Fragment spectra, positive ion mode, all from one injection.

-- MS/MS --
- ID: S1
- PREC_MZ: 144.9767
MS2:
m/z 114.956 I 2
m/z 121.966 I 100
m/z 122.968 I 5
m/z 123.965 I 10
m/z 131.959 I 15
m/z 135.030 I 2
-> Likely inorganic or metal-containing ion. Eluted at 611 s.

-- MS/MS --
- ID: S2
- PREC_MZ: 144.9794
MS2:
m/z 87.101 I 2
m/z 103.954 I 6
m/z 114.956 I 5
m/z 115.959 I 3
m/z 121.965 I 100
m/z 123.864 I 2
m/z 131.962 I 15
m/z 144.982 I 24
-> Likely inorganic or metal-containing ion. Eluted at 591 s.

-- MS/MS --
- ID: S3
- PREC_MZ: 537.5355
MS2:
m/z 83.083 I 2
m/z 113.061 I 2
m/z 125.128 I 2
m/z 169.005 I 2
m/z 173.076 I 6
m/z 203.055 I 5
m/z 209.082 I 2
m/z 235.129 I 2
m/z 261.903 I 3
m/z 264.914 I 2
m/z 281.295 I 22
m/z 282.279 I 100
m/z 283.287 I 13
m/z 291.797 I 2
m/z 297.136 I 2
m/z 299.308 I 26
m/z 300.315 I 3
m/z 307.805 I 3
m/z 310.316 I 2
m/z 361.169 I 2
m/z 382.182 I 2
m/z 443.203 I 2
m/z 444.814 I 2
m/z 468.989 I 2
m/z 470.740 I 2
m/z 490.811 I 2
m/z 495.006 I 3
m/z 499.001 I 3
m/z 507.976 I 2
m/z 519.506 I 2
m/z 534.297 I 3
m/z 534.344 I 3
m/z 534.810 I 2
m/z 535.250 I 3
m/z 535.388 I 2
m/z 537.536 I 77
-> [M+H]+ of C34H68N2O2; a weak lead is N-[2-(hexadecanoylamino)ethyl]hexadecanamide, CCCCCCCCCCCCCCCC(=O)NCCNC(=O)CCCCCCCCCCCCCCC or something close to it. Eluted at 618 s.
Ranked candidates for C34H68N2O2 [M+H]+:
0.69 N-[2-(hexadecanoylamino)ethyl]hexadecanamide, CCCCCCCCCCCCCCCC(=O)NCCNC(=O)CCCCCCCCCCCCCCC
0.31 other

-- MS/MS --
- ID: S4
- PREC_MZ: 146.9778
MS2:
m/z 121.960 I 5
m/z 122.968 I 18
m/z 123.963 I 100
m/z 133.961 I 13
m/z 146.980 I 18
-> Likely inorganic or metal-containing ion. Eluted at 630 s.

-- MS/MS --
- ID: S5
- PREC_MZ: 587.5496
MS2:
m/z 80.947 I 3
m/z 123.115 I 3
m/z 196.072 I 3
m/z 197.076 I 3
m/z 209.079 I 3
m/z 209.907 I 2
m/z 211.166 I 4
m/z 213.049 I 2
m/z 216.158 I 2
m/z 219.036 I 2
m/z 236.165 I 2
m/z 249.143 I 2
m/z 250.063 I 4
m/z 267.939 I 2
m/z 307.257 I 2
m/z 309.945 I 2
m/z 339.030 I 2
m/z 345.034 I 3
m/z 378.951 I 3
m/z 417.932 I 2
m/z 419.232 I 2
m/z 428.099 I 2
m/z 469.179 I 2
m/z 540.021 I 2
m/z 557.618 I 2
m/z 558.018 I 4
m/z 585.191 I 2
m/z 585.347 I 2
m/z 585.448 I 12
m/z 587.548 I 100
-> Ion formula probably C36H72N2NaO2+. Another ion of the same compound would help confirm this. Eluted at 576 s.

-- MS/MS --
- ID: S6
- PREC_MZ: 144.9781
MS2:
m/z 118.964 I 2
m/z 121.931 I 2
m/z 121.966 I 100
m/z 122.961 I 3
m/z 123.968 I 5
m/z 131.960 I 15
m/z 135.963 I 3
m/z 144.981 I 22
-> Likely inorganic or metal-containing ion. This scan alone may not settle the call. Eluted at 590 s.

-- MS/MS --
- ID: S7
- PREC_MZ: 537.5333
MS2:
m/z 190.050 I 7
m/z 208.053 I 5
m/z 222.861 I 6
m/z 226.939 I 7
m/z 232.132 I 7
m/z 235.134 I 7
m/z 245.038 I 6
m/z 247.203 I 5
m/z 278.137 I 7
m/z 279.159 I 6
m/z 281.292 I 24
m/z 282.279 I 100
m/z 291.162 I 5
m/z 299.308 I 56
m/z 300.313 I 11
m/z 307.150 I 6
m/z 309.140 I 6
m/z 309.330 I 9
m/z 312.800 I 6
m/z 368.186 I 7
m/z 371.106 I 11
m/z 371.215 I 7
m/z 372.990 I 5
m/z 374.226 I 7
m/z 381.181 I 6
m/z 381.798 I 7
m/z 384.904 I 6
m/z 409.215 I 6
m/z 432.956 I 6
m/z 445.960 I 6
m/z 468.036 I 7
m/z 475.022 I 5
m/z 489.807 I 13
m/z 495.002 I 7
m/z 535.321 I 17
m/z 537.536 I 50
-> Ion formula probably C34H69N2O2+. This scan alone may not settle the call. Eluted at 616 s.

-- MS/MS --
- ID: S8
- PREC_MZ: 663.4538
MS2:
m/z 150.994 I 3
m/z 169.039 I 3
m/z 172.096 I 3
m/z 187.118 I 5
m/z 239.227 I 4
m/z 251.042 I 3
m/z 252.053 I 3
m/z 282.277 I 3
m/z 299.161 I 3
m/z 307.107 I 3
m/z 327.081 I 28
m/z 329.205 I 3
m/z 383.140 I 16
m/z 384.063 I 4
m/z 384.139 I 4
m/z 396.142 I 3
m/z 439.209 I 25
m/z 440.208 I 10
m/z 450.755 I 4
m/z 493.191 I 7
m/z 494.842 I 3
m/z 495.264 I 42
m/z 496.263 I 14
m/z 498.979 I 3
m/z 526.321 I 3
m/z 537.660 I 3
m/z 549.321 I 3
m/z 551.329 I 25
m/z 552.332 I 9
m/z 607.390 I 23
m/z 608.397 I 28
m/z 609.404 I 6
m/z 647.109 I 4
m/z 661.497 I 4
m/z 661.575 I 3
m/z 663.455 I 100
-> Losses from the precursor: C4H8 to 607.390. Likely Tris(2,4-di-tert-butylphenyl)phosphate, CC(C)(C)c1ccc(OP(=O)(Oc2ccc(C(C)(C)C)cc2C(C)(C)C)Oc2ccc(C(C)(C)C)cc2C(C)(C)C)c(C(C)(C)C)c1 (C42H63O4P, [M+H]+). Likely class: Organic phosphoric acids and derivatives. Eluted at 600 s.
Ranked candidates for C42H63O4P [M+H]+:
0.80 Tris(2,4-di-tert-butylphenyl)phosphate, CC(C)(C)c1ccc(OP(=O)(Oc2ccc(C(C)(C)C)cc2C(C)(C)C)Oc2ccc(C(C)(C)C)cc2C(C)(C)C)c(C(C)(C)C)c1
0.20 other

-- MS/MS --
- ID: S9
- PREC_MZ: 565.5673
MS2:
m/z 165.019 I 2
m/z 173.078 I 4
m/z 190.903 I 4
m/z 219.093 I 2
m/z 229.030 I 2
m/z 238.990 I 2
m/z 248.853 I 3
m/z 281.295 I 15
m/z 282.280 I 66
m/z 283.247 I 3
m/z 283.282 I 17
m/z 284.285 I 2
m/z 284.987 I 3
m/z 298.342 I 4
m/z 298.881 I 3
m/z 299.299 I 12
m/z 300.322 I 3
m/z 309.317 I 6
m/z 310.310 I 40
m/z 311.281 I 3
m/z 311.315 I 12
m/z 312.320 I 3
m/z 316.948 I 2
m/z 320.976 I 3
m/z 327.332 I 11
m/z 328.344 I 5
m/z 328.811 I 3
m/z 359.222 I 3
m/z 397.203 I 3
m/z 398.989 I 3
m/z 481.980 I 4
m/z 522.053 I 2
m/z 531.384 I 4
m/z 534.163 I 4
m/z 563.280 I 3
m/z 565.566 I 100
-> Ion formula probably C36H73N2O2+. Eluted at 581 s.
Ranked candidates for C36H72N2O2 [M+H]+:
0.16 N-[2-(hexadecanoylamino)ethyl]octadecanamide, CCCCCCCCCCCCCCCCCC(=O)NCCNC(=O)CCCCCCCCCCCCCCC
0.07 N-[4-(hexadecanoylamino)butyl]hexadecanamide, CCCCCCCCCCCCCCCC(=O)NCCCCNC(=O)CCCCCCCCCCCCCCC
0.04 2-[2-(octadecanoylamino)ethyl]hexadecanamide, CCCCCCCCCCCCCCCCCC(=O)NCCC(CCCCCCCCCCCCCC)C(N)=O
0.73 other

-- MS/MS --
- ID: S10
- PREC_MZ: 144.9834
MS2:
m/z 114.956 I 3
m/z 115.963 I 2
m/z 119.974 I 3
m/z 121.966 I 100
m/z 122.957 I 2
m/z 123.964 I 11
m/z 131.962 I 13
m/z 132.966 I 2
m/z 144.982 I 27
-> Likely inorganic or metal-containing ion. Eluted at 608 s.

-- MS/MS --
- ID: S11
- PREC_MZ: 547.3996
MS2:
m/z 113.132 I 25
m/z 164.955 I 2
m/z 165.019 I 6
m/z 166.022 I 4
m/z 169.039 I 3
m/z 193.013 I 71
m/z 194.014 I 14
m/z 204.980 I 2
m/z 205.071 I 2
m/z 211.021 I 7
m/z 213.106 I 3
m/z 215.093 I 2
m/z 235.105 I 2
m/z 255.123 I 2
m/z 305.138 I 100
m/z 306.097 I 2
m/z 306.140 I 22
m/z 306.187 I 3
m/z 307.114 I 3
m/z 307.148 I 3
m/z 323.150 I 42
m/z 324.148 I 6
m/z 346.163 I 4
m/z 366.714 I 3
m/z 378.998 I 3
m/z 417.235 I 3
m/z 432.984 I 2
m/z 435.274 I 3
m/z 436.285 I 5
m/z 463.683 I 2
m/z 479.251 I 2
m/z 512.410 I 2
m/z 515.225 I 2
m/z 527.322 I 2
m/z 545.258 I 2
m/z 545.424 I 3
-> Likely formula C33H54O6 ([M+H]+, ion C33H55O6+). Likely class: Benzene and substituted derivatives. This scan alone may not settle the call. Eluted at 577 s.
Ranked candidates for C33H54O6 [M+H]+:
0.36 trioctyl benzene-1,2,4-tricarboxylate, CCCCCCCCOC(=O)c1ccc(C(=O)OCCCCCCCC)c(C(=O)OCCCCCCCC)c1
0.14 Tris(2-ethylhexyl)trimellitate, CCCCC(CC)COC(=O)c1ccc(C(=O)OCC(CC)CCCC)c(C(=O)OCC(CC)CCCC)c1
0.50 other

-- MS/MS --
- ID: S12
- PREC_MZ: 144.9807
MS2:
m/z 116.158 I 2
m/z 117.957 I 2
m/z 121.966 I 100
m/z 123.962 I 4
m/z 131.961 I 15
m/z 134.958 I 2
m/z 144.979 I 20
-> Likely inorganic or metal-containing ion. Eluted at 596 s.

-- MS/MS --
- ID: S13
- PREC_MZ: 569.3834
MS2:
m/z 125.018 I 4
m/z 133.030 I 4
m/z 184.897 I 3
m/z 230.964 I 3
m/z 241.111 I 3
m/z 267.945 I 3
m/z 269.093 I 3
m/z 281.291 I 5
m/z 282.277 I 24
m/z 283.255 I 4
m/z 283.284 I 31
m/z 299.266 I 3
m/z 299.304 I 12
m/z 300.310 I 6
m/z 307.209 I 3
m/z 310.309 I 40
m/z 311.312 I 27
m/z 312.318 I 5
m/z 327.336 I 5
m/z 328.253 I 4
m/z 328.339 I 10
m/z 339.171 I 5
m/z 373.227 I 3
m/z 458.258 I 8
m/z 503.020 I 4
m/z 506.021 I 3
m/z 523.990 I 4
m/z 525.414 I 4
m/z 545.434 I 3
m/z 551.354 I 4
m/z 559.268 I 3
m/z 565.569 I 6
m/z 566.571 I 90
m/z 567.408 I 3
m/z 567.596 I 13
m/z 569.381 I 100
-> Ion formula probably C33H54NaO6+. Another ion of the same compound would help confirm this. Much of the strong signal is not assigned to this ion. Eluted at 578 s.

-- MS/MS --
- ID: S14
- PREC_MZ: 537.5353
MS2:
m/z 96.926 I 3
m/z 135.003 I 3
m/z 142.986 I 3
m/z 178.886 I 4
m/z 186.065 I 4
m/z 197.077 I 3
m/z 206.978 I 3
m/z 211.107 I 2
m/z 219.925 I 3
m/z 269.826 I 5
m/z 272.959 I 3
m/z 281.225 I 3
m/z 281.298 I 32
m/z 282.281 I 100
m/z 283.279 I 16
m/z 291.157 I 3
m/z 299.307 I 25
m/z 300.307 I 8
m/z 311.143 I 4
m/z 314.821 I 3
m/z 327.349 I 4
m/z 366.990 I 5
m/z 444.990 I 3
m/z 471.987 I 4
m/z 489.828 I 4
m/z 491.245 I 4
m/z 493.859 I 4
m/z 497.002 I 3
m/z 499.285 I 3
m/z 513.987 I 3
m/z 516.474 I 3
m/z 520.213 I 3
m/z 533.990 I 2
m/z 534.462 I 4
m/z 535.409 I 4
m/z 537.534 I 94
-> The ion is C34H69N2O2+. This scan alone may not settle the call. Eluted at 617 s.

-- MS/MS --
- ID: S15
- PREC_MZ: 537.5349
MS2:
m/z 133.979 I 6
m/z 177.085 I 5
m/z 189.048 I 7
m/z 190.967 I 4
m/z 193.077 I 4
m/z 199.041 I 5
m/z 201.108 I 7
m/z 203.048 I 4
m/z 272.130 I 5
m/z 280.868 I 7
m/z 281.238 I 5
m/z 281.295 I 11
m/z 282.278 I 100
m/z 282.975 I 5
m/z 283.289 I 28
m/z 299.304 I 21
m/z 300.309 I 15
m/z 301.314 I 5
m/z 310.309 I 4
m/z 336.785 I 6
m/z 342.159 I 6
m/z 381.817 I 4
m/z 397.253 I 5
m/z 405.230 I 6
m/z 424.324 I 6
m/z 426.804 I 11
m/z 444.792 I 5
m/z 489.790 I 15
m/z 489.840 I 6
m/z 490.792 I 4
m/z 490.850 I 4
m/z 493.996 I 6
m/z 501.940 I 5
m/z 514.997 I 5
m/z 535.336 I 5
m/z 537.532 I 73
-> Likely formula C34H68N2O2 ([M+H]+, ion C34H69N2O2+). Eluted at 616 s.
Ranked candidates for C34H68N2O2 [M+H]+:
0.23 N-[2-(hexadecanoylamino)ethyl]hexadecanamide, CCCCCCCCCCCCCCCC(=O)NCCNC(=O)CCCCCCCCCCCCCCC
0.06 2-hexyl-N-[2-(2-hexyldecanoylamino)ethyl]decanamide, CCCCCCCCC(CCCCCC)C(=O)NCCNC(=O)C(CCCCCC)CCCCCCCC
0.71 other
